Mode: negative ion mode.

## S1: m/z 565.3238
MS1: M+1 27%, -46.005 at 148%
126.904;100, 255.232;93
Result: Tentative composition C27H49O12-. This ion alone may not settle the call. Some main peaks are unassigned, so the spectrum may be mixed. RT = 8.6 min

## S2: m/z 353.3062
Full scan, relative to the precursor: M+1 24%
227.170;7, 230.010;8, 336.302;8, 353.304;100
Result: Ion formula C22H41O3-; adduct and structure open. RT = 8.6 min

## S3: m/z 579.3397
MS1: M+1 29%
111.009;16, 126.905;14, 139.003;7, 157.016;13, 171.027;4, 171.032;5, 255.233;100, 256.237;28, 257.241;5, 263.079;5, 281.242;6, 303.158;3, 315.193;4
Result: Tentative composition C28H51O12-. This ion alone may not settle the call. (p = 0.81). RT = 8.6 min.
Annotated peaks: m/z 255.233 C16H31O2-; m/z 111.009 C5H3O3-

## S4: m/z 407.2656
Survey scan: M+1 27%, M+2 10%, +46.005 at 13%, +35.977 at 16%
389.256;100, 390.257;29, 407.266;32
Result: Tentative composition C20H39O8-. This scan alone may not settle the call. (p = 0.80). RT = 8.5 min.
Annotated peaks: m/z 407.266 C20H39O8- precursor; m/z 389.256 C20H37O7- (loss of H2O)

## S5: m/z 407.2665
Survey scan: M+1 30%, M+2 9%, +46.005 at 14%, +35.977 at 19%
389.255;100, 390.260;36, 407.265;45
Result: Tentative composition C20H39O8-. This scan alone may not settle the call. (p = 0.79). RT = 8.7 min.
Annotated peaks: m/z 407.265 C20H39O8- precursor; m/z 389.255 C20H37O7- (loss of H2O)

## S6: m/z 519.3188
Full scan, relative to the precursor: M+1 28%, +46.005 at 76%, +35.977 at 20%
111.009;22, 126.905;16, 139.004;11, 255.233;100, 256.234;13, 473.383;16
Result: Tentative composition C26H47O10-. (p = 0.83). RT = 8.6 min.
Annotated peaks: m/z 255.233 C16H31O2-; m/z 111.009 C5H3O3-

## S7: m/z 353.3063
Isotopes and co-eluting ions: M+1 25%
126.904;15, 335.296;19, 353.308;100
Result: Ion formula C22H41O3-; adduct and structure open. (p = 0.98). RT = 8.6 min.
Possible structures for C22H42O3 [M-H]- (probability): 7% 22-oxo-docosanoate, O=CCCCCCCCCCCCCCCCCCCCCC(=O)O; 6% 4-oxo-docosanoic acid, CCCCCCCCCCCCCCCCCCC(=O)CCC(=O)O; 87% not listed
Annotated peaks: m/z 353.308 C22H41O3- precursor; m/z 335.296 C22H39O2- (loss of H2O)

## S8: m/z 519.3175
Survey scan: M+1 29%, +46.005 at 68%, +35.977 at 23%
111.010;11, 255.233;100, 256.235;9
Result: Tentative composition C26H47O10-. (p = 0.83). RT = 8.6 min.
Annotated peaks: m/z 255.233 C16H31O2-; m/z 111.010 C5H3O3-

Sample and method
Species: Asparagopsis taxiformis
Acquired on: Bruker timsTOF
This injection: sampling year: 2022; extract: crude extract; time: Summer; material: gametophyte thalli; sample source: sample; chromatography: Reversed phase; Phenomenex Kinetex C18 (50 x 2.1mm,1.7um)
Study: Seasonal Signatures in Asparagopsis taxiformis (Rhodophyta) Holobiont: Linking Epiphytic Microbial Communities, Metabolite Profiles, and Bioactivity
